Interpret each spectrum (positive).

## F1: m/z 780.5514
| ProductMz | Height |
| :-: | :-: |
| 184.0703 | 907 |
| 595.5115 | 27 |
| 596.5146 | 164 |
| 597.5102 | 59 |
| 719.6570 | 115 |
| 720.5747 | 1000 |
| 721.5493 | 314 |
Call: Composition C44H79NO8P+; not identified further. Eluted at 1027 s.

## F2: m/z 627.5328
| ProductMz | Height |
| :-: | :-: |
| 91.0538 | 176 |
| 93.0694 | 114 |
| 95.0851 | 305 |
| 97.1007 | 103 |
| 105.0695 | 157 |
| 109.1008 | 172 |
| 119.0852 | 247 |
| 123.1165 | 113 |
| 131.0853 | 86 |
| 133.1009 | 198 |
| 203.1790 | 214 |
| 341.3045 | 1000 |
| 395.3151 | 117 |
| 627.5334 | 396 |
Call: Ion formula probably C41H71O4+. Eluted at 1035 s.
Peak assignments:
- 627.5334 = precursor
- 395.3151 = C24H43O4+
- 341.3045 = C21H41O3+
- 203.1790 = C15H23+
- 133.1009 = C10H13+
- 131.0853 = C10H11+
- 123.1165 = C9H15+
- 119.0852 = C9H11+
- 109.1008 = C8H13+
- 105.0695 = C8H9+
- 97.1007 = C7H13+
- 95.0851 = C7H11+
- 93.0694 = C7H9+
- 91.0538 = C7H7+

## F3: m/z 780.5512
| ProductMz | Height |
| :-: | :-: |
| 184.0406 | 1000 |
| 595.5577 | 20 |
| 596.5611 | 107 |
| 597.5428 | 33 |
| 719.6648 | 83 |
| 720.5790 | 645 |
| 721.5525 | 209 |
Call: Composition C44H79NO8P+; not identified further. A better scan would help confirm this. Eluted at 1036 s.

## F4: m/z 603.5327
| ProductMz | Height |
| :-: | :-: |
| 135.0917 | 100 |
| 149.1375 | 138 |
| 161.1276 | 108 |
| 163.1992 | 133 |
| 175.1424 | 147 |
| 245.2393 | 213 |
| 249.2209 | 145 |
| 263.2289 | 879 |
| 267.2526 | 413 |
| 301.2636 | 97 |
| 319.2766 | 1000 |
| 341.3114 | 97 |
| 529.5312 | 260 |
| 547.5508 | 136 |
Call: Ion formula probably C39H71O4+. A better scan would help confirm this. Eluted at 1039 s.

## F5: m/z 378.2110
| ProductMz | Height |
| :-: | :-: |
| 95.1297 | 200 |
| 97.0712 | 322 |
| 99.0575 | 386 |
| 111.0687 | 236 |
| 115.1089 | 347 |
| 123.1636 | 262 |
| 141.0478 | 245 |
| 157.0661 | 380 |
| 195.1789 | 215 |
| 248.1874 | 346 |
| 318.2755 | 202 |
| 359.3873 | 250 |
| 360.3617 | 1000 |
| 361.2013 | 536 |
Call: Unknown. Eluted at 1042 s.

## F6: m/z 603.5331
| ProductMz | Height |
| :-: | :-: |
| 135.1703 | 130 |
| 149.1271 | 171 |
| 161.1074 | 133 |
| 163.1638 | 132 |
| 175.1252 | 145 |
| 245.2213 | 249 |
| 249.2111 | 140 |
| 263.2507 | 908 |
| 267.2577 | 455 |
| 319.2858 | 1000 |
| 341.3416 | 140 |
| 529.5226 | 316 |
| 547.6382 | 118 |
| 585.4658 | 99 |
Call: Ion formula probably C39H71O4+. Eluted at 1048 s.

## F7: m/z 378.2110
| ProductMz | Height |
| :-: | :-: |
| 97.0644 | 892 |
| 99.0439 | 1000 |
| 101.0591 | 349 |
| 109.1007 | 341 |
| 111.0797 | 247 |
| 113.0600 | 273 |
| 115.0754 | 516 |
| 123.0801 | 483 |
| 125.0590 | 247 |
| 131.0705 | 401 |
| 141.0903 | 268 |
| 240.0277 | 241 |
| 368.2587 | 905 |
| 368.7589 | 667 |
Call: Ion formula probably C17H32NO8+. This spectrum alone may not be enough to confirm it. (p = 0.69). Eluted at 1051 s.
Peak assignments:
- 141.0903 = C8H13O2+
- 131.0705 = C6H11O3+
- 125.0590 = C7H9O2+
- 123.0801 = C8H11O+
- 115.0754 = C6H11O2+
- 113.0600 = C6H9O2+
- 111.0797 = C7H11O+
- 109.1007 = C8H13+
- 101.0591 = C5H9O2+
- 99.0439 = C5H7O2+
- 97.0644 = C6H9O+

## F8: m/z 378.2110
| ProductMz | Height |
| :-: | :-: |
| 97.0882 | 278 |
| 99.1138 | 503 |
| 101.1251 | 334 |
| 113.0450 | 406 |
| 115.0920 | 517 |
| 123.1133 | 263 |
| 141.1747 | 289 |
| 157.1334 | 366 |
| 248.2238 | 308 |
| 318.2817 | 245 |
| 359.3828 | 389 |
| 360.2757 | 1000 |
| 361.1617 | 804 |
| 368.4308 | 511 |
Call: Low-mass fragments fit 157.1334 C8H17N2O+. Eluted at 1051 s.

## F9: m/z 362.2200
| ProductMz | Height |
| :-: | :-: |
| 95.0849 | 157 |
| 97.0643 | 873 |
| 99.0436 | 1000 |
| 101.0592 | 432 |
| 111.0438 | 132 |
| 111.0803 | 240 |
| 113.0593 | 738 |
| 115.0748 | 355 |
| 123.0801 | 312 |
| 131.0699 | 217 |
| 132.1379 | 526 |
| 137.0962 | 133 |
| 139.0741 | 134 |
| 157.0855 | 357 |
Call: Low-mass fragments fit 157.0855 C8H13O3+, 137.0962 C9H13O+, 132.1379 C7H18NO+, 131.0699 C6H11O3+, 123.0801 C8H11O+, 115.0748 C6H11O2+, 113.0593 C6H9O2+, 111.0803 C7H11O+, 111.0438 C6H7O2+, 101.0592 C5H9O2+, 99.0436 C5H7O2+, 97.0643 C6H9O+, 95.0849 C7H11+. Eluted at 1072 s.

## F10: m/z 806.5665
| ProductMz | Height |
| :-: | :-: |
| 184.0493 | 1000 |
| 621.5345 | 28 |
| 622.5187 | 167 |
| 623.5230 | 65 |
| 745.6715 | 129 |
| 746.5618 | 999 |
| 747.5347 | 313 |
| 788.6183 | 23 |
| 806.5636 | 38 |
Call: Ion formula probably C46H81NO8P+. A better scan would help confirm this. Eluted at 1078 s.

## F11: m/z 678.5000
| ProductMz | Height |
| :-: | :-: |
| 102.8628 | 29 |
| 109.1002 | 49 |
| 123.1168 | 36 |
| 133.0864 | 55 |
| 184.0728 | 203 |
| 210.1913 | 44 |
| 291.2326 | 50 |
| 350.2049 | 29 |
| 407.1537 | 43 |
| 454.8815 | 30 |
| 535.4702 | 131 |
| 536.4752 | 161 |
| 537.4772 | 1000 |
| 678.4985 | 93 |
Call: Ion formula probably C44H69ClNO2+. A better scan would help confirm this. Eluted at 1087 s.

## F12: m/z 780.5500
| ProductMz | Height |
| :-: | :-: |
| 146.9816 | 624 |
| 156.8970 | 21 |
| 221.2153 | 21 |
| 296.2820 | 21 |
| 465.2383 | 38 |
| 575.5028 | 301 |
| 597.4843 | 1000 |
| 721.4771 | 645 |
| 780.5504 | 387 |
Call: C42H80NNaO8P+; most likely C42H80NO8P as [M+Na]+. No structure assigned. (p = 0.83). Eluted at 1138 s.
Peak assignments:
- 780.5504 = precursor
- 721.4771 = C39H71NaO8P+ (C3H9N lost)
- 575.5028 = C37H67O4+
- 146.9816 = C2H5NaO4P+

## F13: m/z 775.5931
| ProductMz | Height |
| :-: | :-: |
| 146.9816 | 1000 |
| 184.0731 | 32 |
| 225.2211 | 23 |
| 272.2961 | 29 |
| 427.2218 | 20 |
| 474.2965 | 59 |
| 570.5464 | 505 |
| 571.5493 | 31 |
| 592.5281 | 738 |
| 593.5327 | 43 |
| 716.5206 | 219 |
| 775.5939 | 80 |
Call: Ion formula probably C42H84N2O8P+. A better scan would help confirm this. (p = 0.80). Eluted at 1164 s.
Peak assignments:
- 775.5939 = precursor
- 716.5206 = C39H75NO8P+ (C3H9N lost)
- 592.5281 = C37H70NO4+ (C5H14NO4P lost)
- 474.2965 = C24H45NO6P+

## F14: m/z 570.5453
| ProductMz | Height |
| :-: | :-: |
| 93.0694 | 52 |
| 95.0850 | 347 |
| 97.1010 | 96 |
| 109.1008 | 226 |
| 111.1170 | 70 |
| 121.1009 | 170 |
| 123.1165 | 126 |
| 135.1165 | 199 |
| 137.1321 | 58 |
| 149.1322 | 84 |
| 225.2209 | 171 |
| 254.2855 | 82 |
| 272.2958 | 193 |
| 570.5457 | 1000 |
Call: Ion formula probably C35H72NO4+. A better scan would help confirm this. (p = 0.68). Eluted at 1196 s.
Peak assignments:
- 570.5457 = precursor
- 225.2209 = C15H29O+
- 149.1322 = C11H17+
- 137.1321 = C10H17+
- 135.1165 = C10H15+
- 123.1165 = C9H15+
- 121.1009 = C9H13+
- 111.1170 = C8H15+
- 109.1008 = C8H13+
- 97.1010 = C7H13+
- 95.0850 = C7H11+
- 93.0694 = C7H9+

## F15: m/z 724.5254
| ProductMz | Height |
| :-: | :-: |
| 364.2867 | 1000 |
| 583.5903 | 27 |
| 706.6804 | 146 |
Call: Composition C41H75NO7P+; not identified further. A better scan would help confirm this. (p = 0.98). Eluted at 1212 s.

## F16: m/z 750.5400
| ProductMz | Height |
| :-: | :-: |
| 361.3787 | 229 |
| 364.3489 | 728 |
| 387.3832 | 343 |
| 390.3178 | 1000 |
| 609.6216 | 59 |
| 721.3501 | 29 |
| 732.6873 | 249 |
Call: Ion formula probably C43H77NO7P+. A better scan would help confirm this. Eluted at 1220 s.

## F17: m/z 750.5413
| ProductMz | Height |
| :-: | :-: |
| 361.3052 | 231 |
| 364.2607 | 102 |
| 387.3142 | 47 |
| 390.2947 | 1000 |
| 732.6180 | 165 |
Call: Ion formula probably C43H77NO7P+. A better scan would help confirm this. Eluted at 1230 s.

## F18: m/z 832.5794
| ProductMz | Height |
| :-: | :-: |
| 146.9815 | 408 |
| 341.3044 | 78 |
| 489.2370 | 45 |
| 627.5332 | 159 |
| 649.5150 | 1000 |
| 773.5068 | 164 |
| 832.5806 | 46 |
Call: A weak lead: PC 38:4, C46H84NO8P, [M+Na]+. (p = 0.50). Eluted at 1251 s.
Peak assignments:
- 832.5806 = precursor
- 773.5068 = C43H75NaO8P+ (C3H9N lost)
- 627.5332 = C41H71O4+
- 489.2370 = C25H39NaO6P+
- 341.3044 = C21H41O3+
- 146.9815 = C2H5NaO4P+

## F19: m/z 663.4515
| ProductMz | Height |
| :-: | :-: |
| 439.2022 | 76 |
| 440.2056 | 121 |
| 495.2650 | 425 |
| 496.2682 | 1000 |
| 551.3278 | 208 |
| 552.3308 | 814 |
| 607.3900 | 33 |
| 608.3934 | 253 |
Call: Likely Tris(2,4-di-tert-butylphenyl)phosphate, CC(C)(C)c1ccc(OP(=O)(Oc2ccc(C(C)(C)C)cc2C(C)(C)C)Oc2ccc(C(C)(C)C)cc2C(C)(C)C)c(C(C)(C)C)c1 (C42H63O4P, [M+H]+). Eluted at 1270 s.

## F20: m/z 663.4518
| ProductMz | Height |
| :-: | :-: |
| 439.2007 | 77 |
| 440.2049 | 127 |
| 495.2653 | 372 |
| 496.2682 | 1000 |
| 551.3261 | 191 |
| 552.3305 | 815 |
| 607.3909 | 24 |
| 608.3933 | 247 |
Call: Likely Tris(2,4-di-tert-butylphenyl)phosphate, CC(C)(C)c1ccc(OP(=O)(Oc2ccc(C(C)(C)C)cc2C(C)(C)C)Oc2ccc(C(C)(C)C)cc2C(C)(C)C)c(C(C)(C)C)c1 (C42H63O4P, [M+H]+). Much of the strong signal is not assigned to this ion. Eluted at 1279 s.

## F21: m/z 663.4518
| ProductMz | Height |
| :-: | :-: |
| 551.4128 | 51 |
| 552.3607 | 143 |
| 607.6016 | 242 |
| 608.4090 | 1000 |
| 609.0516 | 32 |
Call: Composition C42H64O4P+; not identified further. A better scan would help confirm this. Eluted at 1279 s.

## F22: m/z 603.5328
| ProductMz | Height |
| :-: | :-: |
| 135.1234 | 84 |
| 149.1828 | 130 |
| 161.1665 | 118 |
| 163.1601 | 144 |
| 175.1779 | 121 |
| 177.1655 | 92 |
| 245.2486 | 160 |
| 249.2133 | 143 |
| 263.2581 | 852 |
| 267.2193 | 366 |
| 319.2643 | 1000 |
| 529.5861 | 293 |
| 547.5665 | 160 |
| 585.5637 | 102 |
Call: Ion formula probably C39H71O4+. A better scan would help confirm this. Eluted at 1280 s.

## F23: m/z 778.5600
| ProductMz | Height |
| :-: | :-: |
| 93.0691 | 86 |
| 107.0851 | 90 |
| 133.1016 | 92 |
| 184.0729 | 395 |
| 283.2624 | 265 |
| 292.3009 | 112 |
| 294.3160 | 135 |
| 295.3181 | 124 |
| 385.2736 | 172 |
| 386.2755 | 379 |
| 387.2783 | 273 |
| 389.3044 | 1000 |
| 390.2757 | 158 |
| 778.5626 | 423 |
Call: Low-mass fragments fit 107.0851 C8H11+, 93.0691 C7H9+. Eluted at 1298 s.

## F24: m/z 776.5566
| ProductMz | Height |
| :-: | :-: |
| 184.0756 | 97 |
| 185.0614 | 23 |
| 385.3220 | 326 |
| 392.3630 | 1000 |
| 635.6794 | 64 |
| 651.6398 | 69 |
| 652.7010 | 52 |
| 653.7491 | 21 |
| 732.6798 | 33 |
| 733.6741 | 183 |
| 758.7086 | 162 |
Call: Ion formula probably C45H79NO7P+. Eluted at 1303 s.
Peak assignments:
- 184.0756 = C12H10NO+

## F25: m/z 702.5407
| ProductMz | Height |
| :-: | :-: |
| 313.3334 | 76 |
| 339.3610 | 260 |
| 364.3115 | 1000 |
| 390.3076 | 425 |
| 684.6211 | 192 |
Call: Ion formula probably C39H77NO7P+. A better scan would help confirm this. (p = 0.70). Eluted at 1307 s.
Peak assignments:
- 339.3610 = C23H47O+

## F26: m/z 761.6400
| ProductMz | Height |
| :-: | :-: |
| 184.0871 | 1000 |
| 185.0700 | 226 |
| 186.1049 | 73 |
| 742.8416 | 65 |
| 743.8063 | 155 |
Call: Ion formula probably C43H88N2O6P+. What was isolated is the M+2 isotope of that ion. (p = 0.59). Eluted at 1324 s.

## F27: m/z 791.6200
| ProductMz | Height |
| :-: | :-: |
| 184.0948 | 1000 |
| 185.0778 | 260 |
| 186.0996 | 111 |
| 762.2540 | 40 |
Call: Ion formula probably C47H84NO8+. What was isolated is the M+1 isotope of that ion. Eluted at 1328 s.

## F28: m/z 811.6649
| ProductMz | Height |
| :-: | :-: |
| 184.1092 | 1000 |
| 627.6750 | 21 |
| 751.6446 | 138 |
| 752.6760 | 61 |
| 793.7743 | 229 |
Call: Probably SM 42:3;O2, C47H91N2O6P, as [M+H]+. A better scan would help confirm this. (p = 0.88). Eluted at 1332 s.
Peak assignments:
- 751.6446 = C45H88N2O4P+ (C2H4O2 lost)
- 184.1092 = C6H19NO3P+

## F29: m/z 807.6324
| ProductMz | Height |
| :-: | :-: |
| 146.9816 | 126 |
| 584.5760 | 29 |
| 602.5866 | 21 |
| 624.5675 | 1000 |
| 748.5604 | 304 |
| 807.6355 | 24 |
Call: A weak lead: SM 40:2;O2, C45H89N2O6P, [M+Na]+. (p = 0.51). Eluted at 1345 s.
Peak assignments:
- 807.6355 = precursor
- 748.5604 = C42H80NNaO6P+ (C3H9N lost)
- 146.9816 = C2H5NaO4P+

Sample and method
Source: Homo sapiens
Acquired on: LTQ Velos ETD
Material: blood plasma
Method: LC-MS/MS lipidomics, positive mode
Data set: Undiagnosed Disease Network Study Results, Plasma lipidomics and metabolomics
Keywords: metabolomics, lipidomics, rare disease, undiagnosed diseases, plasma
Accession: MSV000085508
